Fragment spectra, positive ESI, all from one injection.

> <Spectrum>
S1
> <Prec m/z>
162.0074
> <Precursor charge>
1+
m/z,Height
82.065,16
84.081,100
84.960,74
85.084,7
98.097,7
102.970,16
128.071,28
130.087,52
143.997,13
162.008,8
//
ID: Reads as calcium adduct ion (CaC3H8NO4+). Confidence 0.68. Retention time: 0.2 min.

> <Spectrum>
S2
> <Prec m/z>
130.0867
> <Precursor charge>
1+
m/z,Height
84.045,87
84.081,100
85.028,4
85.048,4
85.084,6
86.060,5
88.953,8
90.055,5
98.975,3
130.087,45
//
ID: Tentatively Pipecolic acid, O=C(O)C1CCCCN1 (C6H11NO2, [M+H]+). Likely class: Carboxylic acids and derivatives. Confidence 0.68. Retention time: 0.2 min.
Peaks:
  84.045 C4H6NO+ (C2H6O lost)
  84.081 C5H10N+ (CH2O2 lost)
  86.060 C4H8NO+ (C2H4O lost)
  90.055 C3H8NO2+ (C3H4 lost)
  130.087 C6H12NO2+ (precursor)
Chance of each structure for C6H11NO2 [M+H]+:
  Pipecolic acid, O=C(O)C1CCCCN1: 68%
  something else: 32%

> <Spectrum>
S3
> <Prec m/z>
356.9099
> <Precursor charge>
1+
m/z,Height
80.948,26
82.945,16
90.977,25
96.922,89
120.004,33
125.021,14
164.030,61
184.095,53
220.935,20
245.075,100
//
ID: Reads as inorganic or metal-containing ion. A better scan would help confirm this. Confidence 0.78. Retention time: 0.2 min.

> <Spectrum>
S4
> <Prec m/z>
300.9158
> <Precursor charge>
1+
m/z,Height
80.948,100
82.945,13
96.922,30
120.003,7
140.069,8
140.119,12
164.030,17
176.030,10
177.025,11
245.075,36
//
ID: Reads as inorganic or metal-containing ion. A better scan would help confirm this. Confidence 0.78. Retention time: 0.2 min.

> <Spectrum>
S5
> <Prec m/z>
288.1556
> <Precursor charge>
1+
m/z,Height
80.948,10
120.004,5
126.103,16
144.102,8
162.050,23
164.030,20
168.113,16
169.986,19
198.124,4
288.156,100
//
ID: Neutral losses: C6H10O5 to 126.103. By mass alone: 168.113 C8H14N3O+, 144.102 C7H14NO2+, 126.103 C6H12N3+. No confident formula. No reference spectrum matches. Retention time: 0.2 min.

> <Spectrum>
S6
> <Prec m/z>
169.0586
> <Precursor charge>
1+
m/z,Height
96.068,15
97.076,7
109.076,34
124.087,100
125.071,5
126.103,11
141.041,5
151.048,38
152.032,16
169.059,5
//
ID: The ion is C5H10N2NaO3+. Some main peaks are unassigned, so the spectrum may be mixed. Retention time: 0.3 min.

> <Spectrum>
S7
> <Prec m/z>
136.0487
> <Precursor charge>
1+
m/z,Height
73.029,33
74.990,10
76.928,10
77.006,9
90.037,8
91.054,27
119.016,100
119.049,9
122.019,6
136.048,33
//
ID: By mass alone: 73.029 C3H5O2+. No confident formula. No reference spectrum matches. Retention time: 0.3 min.

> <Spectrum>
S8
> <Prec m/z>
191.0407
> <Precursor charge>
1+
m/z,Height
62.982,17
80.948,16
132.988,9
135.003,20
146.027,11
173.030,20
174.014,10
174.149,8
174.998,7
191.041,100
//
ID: Neutral losses: NH3 to 174.014, H2O to 173.030. No confident formula. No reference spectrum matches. Retention time: 0.3 min.

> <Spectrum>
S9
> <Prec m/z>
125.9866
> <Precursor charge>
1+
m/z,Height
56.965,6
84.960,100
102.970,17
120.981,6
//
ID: Reads as calcium adduct ion (CaC3H4NO2+). Confidence 0.65. Retention time: 0.3 min.

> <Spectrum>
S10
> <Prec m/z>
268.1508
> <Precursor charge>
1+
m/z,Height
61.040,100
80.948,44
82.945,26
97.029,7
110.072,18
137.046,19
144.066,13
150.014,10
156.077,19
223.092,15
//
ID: Neutral losses: C2H7N to 223.092. By mass alone: 144.066 C6H10NO3+, 137.046 C5H5N4O+. No confident formula. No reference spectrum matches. Retention time: 0.3 min.

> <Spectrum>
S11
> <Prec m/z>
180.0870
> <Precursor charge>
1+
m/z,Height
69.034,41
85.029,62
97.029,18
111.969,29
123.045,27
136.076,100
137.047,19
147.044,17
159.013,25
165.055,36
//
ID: Best ion formula, uncertain: C6H14NO5+. A better scan would help confirm this. Some main peaks are unassigned, so the spectrum may be mixed. Retention time: 0.3 min.

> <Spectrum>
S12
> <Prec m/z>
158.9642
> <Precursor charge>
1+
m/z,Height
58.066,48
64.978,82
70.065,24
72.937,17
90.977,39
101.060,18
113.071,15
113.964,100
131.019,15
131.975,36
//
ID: Reads as inorganic or metal-containing ion. A better scan would help confirm this. Confidence 0.78. Retention time: 0.3 min.

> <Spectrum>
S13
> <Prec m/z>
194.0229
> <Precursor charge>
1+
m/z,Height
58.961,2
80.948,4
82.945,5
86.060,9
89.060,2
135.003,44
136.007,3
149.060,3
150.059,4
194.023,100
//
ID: By mass alone: 89.060 C4H9O2+, 86.060 C4H8NO+. No confident formula. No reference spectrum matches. Retention time: 0.3 min.

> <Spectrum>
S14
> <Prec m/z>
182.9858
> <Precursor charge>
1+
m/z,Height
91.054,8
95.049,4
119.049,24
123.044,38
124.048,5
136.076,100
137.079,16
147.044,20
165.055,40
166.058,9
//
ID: Reads as iron adduct ion (FeC5H7N2O2+). A better scan would help confirm this. Confidence 0.76. Retention time: 0.3 min.

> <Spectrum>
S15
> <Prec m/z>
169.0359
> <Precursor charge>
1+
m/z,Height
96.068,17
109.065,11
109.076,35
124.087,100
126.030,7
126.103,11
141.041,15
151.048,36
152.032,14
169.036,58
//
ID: The ion is C5H5N4O3+. Some main peaks are unassigned, so the spectrum may be mixed. Retention time: 0.3 min.
